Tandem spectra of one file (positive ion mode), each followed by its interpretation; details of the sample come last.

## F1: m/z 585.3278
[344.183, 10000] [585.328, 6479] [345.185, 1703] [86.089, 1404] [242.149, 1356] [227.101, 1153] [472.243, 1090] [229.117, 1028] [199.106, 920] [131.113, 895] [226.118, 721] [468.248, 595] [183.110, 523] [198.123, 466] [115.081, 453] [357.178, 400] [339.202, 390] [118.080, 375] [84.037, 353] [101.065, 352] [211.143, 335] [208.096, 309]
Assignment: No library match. Ranked ion formulas (unconfirmed): C31H45N4O7+ (score 0.60, explains 72%). If right, neutral C31H44N4O7, [M+H]+. Eluted at 2.3 min.

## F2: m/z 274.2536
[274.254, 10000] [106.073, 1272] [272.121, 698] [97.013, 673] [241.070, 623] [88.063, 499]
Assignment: Tentative composition C19H32N+. Eluted at 9.0 min.

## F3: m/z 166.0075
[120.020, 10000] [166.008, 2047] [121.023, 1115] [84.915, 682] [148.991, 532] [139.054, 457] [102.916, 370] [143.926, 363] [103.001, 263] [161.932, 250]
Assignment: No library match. Ranked ion formulas (unconfirmed): C6H4N3OS+ (score 0.28, explains 33%). Eluted at 3.4 min.

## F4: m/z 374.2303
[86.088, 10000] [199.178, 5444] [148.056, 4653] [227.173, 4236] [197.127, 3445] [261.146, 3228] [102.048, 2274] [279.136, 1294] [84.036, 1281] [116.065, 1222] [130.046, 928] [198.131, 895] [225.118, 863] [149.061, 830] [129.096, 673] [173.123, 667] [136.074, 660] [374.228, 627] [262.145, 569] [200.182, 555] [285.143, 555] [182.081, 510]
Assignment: Likely formula C17H31N3O6 ([M+H]+, ion C17H32N3O6+). Much of the strong signal is not assigned to this ion. Eluted at 1.7 min.

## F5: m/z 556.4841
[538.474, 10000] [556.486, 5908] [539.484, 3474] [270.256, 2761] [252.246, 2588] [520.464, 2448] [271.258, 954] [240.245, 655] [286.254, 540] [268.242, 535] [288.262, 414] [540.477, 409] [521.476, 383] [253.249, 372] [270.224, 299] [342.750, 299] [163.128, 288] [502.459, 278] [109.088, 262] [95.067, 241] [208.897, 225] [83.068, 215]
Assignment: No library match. Ranked ion formulas (unconfirmed): C33H67NO3P+ (score 0.11, explains 68%). Mass differences fit H2O to 538.474, 2 H2O to 520.464. Eluted at 8.7 min.

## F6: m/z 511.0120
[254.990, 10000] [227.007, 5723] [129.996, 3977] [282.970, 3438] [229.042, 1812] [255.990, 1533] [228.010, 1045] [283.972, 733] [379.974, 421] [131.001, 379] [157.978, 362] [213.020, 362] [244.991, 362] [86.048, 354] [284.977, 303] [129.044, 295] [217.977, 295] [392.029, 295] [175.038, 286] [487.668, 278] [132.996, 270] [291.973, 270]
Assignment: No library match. Ranked ion formulas (unconfirmed): C19H15N2O11S2+ (score 0.13, explains 94%). Eluted at 3.0 min.

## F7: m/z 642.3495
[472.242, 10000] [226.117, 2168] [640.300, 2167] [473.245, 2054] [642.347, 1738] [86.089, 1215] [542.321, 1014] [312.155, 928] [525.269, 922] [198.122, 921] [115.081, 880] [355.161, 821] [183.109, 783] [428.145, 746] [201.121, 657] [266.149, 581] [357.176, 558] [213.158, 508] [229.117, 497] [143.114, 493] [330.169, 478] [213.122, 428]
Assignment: Likely formula C28H47N7O10 ([M+H]+, ion C28H48N7O10+). This scan alone may not settle the call. Estimated probability 0.71. Eluted at 2.4 min.

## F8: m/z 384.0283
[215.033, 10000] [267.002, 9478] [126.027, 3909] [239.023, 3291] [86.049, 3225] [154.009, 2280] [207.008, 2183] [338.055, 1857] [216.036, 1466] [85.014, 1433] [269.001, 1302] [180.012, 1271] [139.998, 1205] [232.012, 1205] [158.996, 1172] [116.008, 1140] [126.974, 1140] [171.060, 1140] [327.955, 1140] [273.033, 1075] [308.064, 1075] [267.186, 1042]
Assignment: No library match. Ranked ion formulas (unconfirmed): C15H9F3N3O4S+ (score 0.87, explains 86%). If right, neutral C15H8F3N3O4S, [M+H]+. Eluted at 2.9 min.

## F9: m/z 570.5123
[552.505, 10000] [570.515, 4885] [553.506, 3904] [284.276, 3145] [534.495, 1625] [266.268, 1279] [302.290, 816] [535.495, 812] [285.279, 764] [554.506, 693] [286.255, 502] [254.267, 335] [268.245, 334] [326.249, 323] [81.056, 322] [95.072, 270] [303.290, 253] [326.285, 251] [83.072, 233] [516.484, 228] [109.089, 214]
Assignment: Tentative composition C34H68NO5+. This spectrum alone may not be enough to confirm it. Eluted at 9.2 min.

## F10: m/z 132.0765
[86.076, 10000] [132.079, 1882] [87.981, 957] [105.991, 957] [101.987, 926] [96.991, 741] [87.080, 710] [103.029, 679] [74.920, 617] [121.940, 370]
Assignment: Tentative composition C4H10N3O2+. This scan alone may not settle the call. Much of the strong signal is not assigned to this ion. Eluted at 7.8 min.

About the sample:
Source given for the study: Homo sapiens
MS platform: maXis
Extract: SPE, 100% methanol elution
Material: culture supernatant
Strain: Bacteroides sp. 3 1 19
Setting: aerobic
Method: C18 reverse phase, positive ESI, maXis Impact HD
Medium: tryptic soy broth
Data set: HMP cultures full set
